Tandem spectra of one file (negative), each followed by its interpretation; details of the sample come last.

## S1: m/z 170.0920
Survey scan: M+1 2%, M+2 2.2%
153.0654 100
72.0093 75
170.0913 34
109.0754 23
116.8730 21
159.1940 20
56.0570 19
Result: Losses from the precursor: NH3 to 153.0654. No confident formula. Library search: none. It comes off at 502 s. CE 77.

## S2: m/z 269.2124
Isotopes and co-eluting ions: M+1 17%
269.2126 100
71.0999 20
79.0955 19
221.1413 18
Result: Ion formula probably C16H29O3-. It comes off at 504 s. CE 77.

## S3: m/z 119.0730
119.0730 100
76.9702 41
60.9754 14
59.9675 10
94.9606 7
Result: Reads as inorganic or metal-containing ion. The spectrum may be mixed. It comes off at 504 s. CE 77.

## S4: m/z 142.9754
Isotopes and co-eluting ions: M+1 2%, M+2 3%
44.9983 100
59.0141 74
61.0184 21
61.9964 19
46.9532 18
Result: Probably not a sample metabolite as such: salt cluster ion, C3H4O4K-. It comes off at 505 s. CE 77.

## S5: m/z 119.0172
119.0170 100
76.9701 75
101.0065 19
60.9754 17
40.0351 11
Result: Ion formula probably C4H7O2S-. Likely class: Sulfonyls. The spectrum may be mixed. It comes off at 505 s. CE 77.
Peaks:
60.9754 = CHOS- (C3H6O lost)
76.9701 = CHO2S- (C3H6 lost)
101.0065 = C4H5OS- (H2O lost)
119.0170 = C4H7O2S- precursor

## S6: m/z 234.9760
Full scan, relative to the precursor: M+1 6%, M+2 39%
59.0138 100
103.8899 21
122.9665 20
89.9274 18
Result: Reads as inorganic or metal-containing ion. This scan alone may not settle the call. It comes off at 505 s. CE 77.

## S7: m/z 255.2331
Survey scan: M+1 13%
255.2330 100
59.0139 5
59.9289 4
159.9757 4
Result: Ion formula C16H31O2-; adduct and structure open. It comes off at 505 s. CE 77.

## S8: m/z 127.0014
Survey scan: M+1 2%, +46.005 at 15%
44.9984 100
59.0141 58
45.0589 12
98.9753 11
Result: Probably not a sample metabolite as such: salt cluster ion, C3H4O4Na-. This scan alone may not settle the call. It comes off at 506 s. CE 77.

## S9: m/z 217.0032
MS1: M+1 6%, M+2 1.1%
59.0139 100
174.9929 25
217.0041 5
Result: Losses from the precursor: C2H2O to 174.9929. Formula candidates: C4H11O6P2- 0.37. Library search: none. It comes off at 508 s. CE 77.

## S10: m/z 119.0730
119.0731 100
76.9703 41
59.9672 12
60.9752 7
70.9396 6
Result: Reads as inorganic or metal-containing ion. The spectrum may be mixed. It comes off at 508 s. CE 77.

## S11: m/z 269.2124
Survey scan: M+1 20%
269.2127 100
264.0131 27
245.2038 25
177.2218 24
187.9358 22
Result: Ion formula probably C16H29O3-. It comes off at 508 s. CE 77.

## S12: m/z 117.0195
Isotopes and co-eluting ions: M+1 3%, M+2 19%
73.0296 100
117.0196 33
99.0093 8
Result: [M-H]- of C4H6O4; best candidate, uncertain: Succinic acid, O=C(O)CCC(=O)O. It comes off at 508 s. CE 77.
Peaks:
73.0296 = C3H5O2- (CO2 lost)
99.0093 = C4H3O3- (H2O lost)
117.0196 = C4H5O4- precursor
Possible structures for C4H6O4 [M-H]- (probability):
0.50 Succinic acid, O=C(O)CCC(=O)O
0.50 something else

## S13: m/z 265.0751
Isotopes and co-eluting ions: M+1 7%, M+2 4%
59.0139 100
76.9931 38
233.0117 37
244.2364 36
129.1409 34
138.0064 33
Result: Ion formula probably C10H17O6S-. This scan alone may not settle the call. Much of the strong signal is not assigned to this ion. It comes off at 508 s. CE 77.

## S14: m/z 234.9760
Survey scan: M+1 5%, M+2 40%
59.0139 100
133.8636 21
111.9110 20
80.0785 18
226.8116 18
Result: Reads as inorganic or metal-containing ion. This scan alone may not settle the call. It comes off at 509 s. CE 77.

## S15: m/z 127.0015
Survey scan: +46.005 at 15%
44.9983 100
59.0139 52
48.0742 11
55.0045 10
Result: Probably not a sample metabolite as such: salt cluster ion, C3H4O4Na-. It comes off at 510 s. CE 77.

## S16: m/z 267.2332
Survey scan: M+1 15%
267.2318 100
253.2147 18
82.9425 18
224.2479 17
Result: Ion formula probably C17H31O2-. It comes off at 510 s. CE 77.

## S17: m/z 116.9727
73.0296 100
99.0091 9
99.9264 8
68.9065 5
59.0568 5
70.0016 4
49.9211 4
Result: No confident formula. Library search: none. The spectrum may be mixed. It comes off at 510 s. CE 77.

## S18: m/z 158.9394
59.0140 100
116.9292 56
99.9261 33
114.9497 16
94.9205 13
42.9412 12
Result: Reads as inorganic or metal-containing ion. The spectrum may be mixed. It comes off at 511 s. CE 77.

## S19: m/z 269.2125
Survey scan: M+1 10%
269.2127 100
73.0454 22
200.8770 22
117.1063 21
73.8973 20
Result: Ion formula C16H29O3-; adduct and structure open. This scan alone may not settle the call. It comes off at 512 s. CE 77.

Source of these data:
Mass spectrometer: Thermo Orbitrap Exploris 240
Run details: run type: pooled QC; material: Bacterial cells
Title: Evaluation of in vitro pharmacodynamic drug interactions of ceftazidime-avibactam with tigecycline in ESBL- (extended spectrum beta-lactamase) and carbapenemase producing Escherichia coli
